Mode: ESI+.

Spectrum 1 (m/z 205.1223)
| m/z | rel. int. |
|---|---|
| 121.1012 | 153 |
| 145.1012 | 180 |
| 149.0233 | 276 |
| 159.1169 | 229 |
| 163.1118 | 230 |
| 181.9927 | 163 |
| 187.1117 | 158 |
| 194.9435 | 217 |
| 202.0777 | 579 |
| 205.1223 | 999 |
Assigned ions: 187.1117 C13H15O+, 163.1118 C11H15O+, 159.1169 C12H15+, 145.1012 C11H13+. The ion is C13H17O2+. Estimated probability 1.00. Observed at 908 s.

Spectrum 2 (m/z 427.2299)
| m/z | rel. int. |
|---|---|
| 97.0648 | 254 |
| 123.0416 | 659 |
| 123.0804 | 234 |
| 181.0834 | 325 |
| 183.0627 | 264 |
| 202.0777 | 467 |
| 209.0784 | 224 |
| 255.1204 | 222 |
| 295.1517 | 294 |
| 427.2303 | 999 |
Peaks explained: 181.0834 C8H14NaO3+, 123.0416 C5H8NaO2+. Likely formula C20H36O8 ([M+Na]+, ion C20H36NaO8+). Estimated probability 0.80. Observed at 819 s.

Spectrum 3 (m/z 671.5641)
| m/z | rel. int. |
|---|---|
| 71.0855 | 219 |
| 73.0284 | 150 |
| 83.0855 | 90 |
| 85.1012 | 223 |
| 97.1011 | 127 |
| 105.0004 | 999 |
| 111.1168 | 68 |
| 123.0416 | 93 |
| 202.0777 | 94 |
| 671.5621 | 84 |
Assigned ions: 105.0004 C3H5O2S+, 97.1011 C7H13+, 85.1012 C6H13+, 83.0855 C6H11+, 73.0284 C3H5O2+, 71.0855 C5H11+. Likely formula C40H78O5S ([M+H]+, ion C40H79O5S+). Estimated probability 0.77. Observed at 848 s.

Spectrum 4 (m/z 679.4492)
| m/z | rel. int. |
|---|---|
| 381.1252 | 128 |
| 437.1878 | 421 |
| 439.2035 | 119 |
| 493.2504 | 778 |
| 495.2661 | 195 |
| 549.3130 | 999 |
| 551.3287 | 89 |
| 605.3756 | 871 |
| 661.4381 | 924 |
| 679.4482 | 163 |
Tentative formulas, best first: C42H64O5P+ (score 0.32, explains 92%); C32H63N4O11+ (score 0.26, explains 92%). Precursor loses H2O to 661.4381. Observed at 810 s.

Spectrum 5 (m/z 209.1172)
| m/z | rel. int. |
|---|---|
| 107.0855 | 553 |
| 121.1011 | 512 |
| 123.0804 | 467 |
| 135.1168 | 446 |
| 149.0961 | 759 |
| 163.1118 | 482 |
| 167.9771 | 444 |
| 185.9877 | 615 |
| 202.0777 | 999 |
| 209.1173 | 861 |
Main product ions: 163.1118 C11H15O+, 149.0961 C10H13O+, 107.0855 C8H11+. The ion is C12H17O3+. Estimated probability 0.99. Observed at 956 s.

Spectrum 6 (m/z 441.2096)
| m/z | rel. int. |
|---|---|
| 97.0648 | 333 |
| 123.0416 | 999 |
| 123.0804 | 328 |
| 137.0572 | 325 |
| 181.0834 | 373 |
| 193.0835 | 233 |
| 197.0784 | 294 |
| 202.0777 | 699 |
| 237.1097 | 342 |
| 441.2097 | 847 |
Likely formula C20H34O9 ([M+Na]+, ion C20H34NaO9+). This ion alone may not settle the call. Estimated probability 0.83. Observed at 803 s.

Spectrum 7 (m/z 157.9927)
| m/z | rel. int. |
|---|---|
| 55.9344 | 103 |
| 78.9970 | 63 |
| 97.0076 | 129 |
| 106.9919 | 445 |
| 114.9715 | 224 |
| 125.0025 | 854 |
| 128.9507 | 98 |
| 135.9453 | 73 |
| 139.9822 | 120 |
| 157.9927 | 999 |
Precursor loses H2O to 139.9822. Observed at 904 s.

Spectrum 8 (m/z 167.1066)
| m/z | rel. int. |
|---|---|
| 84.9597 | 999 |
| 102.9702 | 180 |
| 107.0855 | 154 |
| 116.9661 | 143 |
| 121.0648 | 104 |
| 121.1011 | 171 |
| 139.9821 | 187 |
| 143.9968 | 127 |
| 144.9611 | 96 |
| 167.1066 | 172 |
The ion is C10H15O2+. A better scan would help confirm this. Some main peaks are unassigned, so the spectrum may be mixed. Observed at 982 s.

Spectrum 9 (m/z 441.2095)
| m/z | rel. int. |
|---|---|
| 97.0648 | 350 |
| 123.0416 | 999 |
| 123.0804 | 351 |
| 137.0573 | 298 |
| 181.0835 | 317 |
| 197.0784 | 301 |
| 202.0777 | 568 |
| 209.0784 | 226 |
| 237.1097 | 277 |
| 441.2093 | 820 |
Fragment formulas: 237.1097 C11H18NaO4+, 197.0784 C8H14NaO4+, 181.0835 C8H14NaO3+, 137.0573 C6H10NaO2+, 123.0416 C5H8NaO2+, 97.0648 C6H9O+. Likely formula C20H34O9 ([M+Na]+, ion C20H34NaO9+). Estimated probability 0.89. Observed at 826 s.

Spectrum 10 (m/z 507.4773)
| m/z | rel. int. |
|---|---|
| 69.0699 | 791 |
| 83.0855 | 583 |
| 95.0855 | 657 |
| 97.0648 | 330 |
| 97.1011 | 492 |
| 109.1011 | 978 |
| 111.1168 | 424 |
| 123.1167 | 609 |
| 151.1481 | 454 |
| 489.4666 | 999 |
The ion is C33H63O3+. A better scan would help confirm this. Estimated probability 0.96. Observed at 799 s.

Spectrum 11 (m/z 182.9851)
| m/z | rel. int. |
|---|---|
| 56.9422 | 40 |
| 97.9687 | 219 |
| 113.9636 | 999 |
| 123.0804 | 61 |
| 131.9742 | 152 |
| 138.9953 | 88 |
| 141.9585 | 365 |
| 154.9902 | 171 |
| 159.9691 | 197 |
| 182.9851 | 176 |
Reads as inorganic or metal-containing ion. Estimated probability 0.80. Observed at 854 s.

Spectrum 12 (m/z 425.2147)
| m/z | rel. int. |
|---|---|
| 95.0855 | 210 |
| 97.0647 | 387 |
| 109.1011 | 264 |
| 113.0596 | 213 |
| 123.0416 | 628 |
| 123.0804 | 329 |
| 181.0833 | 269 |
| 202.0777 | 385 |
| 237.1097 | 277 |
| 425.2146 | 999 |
Assigned ions: 237.1097 C11H18NaO4+, 123.0416 C5H8NaO2+, 97.0647 C6H9O+. Tentative composition C20H34NaO8+. Estimated probability 0.62. Observed at 826 s.

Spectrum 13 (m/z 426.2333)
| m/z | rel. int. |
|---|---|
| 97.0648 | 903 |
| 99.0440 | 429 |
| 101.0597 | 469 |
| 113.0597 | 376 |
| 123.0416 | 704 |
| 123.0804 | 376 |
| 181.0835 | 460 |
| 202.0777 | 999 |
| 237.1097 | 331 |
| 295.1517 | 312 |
Main product ions: 101.0597 C5H9O2+, 97.0648 C6H9O+. Likely formula C18H32O10 ([M+NH4]+, ion C18H36NO10+). Estimated probability 0.73. Observed at 851 s.

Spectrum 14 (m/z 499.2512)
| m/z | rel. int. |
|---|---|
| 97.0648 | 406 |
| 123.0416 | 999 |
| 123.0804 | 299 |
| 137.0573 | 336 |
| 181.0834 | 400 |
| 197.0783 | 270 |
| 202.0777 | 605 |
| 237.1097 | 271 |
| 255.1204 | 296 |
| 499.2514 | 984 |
Assigned ions: 181.0834 C8H14NaO3+, 123.0416 C5H8NaO2+, 97.0648 C6H9O+. Likely formula C23H40O10 ([M+Na]+, ion C23H40NaO10+). Estimated probability 0.76. Observed at 844 s.

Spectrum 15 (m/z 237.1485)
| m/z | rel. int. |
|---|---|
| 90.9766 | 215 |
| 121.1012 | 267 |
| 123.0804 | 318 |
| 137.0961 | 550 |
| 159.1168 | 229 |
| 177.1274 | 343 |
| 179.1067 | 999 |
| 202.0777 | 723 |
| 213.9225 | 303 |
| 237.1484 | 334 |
Fragment formulas: 179.1067 C11H15O2+, 177.1274 C12H17O+, 159.1168 C12H15+. Likely formula C14H20O3 ([M+H]+, ion C14H21O3+). Estimated probability 0.89. Observed at 895 s.
Possible structures for C14H20O3 [M+H]+ (probability): CC(=O)C=C(C)C12OOC(C=C1C)CC2(C)C: 18%; CC(=O)C=C(C)C12OC1(C)C1OC1CC2(C)C: 4%; CC(=O)C=CC12OC1(C)C1(CCC2(C)C)CO1: 3%; not listed: 75%

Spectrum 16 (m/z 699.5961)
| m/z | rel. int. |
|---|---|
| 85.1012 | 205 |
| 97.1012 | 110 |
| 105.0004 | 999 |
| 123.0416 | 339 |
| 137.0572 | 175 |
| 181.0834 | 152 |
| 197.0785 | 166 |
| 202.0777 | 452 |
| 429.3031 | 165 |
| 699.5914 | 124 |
Low-mass fragments fit 97.1012 C7H13+, 85.1012 C6H13+. Observed at 850 s.

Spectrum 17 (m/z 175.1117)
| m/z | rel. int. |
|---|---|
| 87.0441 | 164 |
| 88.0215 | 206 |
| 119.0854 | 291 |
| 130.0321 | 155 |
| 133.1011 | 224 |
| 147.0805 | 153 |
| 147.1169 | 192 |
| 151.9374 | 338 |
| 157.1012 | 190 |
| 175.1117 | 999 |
Fragments: 157.1012 C12H13+, 147.1169 C11H15+, 133.1011 C10H13+, 119.0854 C9H11+. The ion is C12H15O+. Estimated probability 0.99. Observed at 901 s.

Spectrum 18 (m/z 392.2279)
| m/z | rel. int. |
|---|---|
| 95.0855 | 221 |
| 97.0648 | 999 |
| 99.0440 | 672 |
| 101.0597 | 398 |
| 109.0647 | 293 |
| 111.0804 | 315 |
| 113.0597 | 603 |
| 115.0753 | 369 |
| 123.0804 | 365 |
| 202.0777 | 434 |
Peaks explained: 113.0597 C6H9O2+, 99.0440 C5H7O2+, 97.0648 C6H9O+. Likely formula C18H30O8 ([M+NH4]+, ion C18H34NO8+). Estimated probability 0.82. Observed at 842 s.

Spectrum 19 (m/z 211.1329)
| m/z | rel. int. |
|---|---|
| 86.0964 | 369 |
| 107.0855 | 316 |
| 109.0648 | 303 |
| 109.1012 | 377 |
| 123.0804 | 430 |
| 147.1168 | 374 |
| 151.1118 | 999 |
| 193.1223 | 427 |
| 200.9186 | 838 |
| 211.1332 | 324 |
Precursor loses H2O to 193.1223, C2H4O2 to 151.1118, CH2O2 + H2O to 147.1168. Low-mass fragments fit 151.1118 C10H15O+, 147.1168 C11H15+, 109.1012 C8H13+. Observed at 953 s.

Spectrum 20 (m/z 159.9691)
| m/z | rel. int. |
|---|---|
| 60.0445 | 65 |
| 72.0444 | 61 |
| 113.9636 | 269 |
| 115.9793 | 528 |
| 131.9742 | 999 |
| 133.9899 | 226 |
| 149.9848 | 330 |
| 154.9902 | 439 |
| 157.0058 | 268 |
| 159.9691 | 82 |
Reads as inorganic or metal-containing ion. Estimated probability 0.80. Observed at 854 s.

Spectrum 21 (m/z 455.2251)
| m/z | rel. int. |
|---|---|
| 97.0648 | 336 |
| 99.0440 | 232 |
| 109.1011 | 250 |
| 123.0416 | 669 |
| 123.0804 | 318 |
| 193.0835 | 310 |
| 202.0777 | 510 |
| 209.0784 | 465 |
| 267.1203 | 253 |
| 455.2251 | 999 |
Assigned ions: 209.0784 C9H14NaO4+, 193.0835 C9H14NaO3+, 123.0416 C5H8NaO2+, 97.0648 C6H9O+. Likely formula C21H36O9 ([M+Na]+, ion C21H36NaO9+). Estimated probability 0.82. Observed at 801 s.

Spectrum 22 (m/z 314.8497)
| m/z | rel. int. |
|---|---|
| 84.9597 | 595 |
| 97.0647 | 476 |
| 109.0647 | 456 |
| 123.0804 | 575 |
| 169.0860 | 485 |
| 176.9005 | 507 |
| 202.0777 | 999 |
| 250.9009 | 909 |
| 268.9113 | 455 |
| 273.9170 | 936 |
Low-mass fragments fit 109.0647 C7H9O+, 97.0647 C6H9O+. Observed at 854 s.

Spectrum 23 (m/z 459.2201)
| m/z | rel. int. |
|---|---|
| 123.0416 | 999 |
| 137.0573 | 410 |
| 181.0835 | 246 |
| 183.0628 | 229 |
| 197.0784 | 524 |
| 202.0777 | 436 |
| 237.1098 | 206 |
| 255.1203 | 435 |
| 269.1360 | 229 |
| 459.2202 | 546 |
Assigned ions: 197.0784 C8H14NaO4+, 123.0416 C5H8NaO2+. Likely formula C20H36O10 ([M+Na]+, ion C20H36NaO10+). Estimated probability 0.76. Observed at 818 s.

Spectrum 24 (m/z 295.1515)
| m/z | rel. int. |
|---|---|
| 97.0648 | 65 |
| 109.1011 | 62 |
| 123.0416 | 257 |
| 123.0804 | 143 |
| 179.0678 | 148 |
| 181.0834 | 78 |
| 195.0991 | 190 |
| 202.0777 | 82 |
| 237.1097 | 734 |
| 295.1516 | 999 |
Peaks explained: 237.1097 C11H18NaO4+, 195.0991 C9H16NaO3+, 181.0834 C8H14NaO3+, 179.0678 C8H12NaO3+, 123.0416 C5H8NaO2+, 97.0648 C6H9O+. Likely formula C14H24O5 ([M+Na]+, ion C14H24NaO5+). Estimated probability 0.75. Observed at 853 s.

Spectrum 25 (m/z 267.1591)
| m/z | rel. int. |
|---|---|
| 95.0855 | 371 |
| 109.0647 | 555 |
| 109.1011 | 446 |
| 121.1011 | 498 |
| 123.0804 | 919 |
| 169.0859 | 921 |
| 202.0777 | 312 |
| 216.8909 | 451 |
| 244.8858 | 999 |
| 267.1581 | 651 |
Fragments: 169.0859 C9H13O3+, 109.1011 C8H13+, 109.0647 C7H9O+. Likely formula C15H22O4 ([M+H]+, ion C15H23O4+). Estimated probability 0.86. Observed at 964 s.

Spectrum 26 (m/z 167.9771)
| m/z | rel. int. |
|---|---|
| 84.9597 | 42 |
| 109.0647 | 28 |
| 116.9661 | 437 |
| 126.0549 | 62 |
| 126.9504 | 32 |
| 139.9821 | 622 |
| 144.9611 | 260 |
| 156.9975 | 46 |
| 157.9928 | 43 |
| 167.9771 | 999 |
Precursor loses CO to 139.9821. Observed at 1002 s.

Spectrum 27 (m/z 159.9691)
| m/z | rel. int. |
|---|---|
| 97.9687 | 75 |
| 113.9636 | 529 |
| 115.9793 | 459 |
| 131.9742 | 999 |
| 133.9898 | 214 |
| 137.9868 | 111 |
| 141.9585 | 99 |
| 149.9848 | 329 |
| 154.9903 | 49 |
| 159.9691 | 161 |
Reads as inorganic or metal-containing ion. Estimated probability 0.80. Observed at 909 s.

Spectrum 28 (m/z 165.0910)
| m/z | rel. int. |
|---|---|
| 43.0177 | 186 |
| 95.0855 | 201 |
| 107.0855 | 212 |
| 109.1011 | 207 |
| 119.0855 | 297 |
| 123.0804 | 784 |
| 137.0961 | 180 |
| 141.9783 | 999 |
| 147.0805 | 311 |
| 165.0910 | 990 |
The ion is C10H13O2+. Estimated probability 1.00. Observed at 865 s.

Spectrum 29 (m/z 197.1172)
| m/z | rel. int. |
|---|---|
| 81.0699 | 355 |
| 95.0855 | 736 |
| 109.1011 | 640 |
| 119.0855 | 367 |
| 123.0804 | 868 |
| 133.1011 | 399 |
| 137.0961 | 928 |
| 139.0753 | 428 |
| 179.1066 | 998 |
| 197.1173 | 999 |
Fragment formulas: 179.1066 C11H15O2+, 109.1011 C8H13+, 95.0855 C7H11+. Likely formula C11H16O3 ([M+H]+, ion C11H17O3+). Estimated probability 0.76. Observed at 924 s.
Possible structures for C11H16O3 [M+H]+ (probability): Loliolide, CC1(C)CC(O)CC2(C)OC(=O)C=C12: 29%; not listed: 71%

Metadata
Instrument: Orbitrap Exploris 120
Preparation in this study: Positive mode LC-MS/MS on an Orbitrap Exploris 120, data-dependent MS2 acquisition.
Method: positive mode, MS2, Orbitrap Exploris 120
Material: marine dissolved organic matter
Project: DOM Interlab LCMS Study - Lab 19
